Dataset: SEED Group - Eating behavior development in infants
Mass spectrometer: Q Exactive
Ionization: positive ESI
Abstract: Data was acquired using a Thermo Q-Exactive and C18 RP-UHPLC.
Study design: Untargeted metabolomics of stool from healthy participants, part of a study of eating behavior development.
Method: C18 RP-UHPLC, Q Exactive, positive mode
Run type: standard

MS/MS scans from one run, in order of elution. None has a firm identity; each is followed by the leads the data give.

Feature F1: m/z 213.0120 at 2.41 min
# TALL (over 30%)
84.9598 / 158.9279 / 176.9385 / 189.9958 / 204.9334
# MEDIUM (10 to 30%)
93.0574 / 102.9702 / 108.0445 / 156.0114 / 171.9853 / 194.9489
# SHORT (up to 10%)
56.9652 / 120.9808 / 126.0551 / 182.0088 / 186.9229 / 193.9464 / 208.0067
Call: No confident match or formula.

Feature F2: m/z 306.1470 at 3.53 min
# TALL (over 30%)
58.0656 [C3H8N+] / 306.1491 [C20H20NO2+ precursor]
# MEDIUM (10 to 30%)
217.1020 [C17H13+]
# SHORT (up to 10%)
84.0808 [C5H10N+] / 193.0656 / 195.0803 [C14H11O+] / 215.0852 [C17H11+] / 245.0962 / 288.1379 [C20H18NO+]
Call: Best ion formula, uncertain: C20H20NO2+.

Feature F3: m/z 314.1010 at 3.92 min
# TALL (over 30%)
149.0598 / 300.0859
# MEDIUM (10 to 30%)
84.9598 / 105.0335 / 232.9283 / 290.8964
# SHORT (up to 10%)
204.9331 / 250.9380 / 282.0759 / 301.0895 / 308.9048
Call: Tentative formulas, best first: C17H16NO5+ 0.35.

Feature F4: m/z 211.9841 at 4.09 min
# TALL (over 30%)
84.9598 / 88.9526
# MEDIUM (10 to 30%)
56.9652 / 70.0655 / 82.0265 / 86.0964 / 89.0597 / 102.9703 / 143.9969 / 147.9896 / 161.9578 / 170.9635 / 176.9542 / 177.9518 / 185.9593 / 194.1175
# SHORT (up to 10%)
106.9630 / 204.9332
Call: Unknown.

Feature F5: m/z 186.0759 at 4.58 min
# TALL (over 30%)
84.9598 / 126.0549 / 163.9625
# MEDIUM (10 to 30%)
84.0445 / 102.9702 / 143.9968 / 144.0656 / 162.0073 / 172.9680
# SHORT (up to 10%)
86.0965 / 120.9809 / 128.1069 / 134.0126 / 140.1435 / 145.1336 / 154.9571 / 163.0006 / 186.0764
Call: Composition C8H12NO4+; not identified further. A better scan would help confirm this. Much of the strong signal is not assigned to this ion.

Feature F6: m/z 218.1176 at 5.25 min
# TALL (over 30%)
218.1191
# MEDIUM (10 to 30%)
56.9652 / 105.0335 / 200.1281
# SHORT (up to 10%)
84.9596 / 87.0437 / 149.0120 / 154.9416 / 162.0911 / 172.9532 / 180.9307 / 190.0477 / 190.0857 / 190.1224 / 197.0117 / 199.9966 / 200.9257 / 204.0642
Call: Precursor loses C2H4 to 190.0857. Small ions: 87.0437 C4H7O2+.

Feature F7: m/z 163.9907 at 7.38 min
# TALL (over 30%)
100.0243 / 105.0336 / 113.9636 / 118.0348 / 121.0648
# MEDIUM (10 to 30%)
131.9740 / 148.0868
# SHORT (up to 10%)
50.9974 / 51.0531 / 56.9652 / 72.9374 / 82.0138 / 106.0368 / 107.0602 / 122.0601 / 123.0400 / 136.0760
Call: Probably not a sample metabolite as such: iron adduct ion, FeC5H6N3+. A better scan would help confirm this.

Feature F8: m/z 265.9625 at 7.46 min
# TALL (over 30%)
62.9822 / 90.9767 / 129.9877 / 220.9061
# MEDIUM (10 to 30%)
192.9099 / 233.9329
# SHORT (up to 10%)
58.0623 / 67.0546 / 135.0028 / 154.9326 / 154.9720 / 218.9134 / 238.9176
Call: Likely inorganic or metal-containing ion.
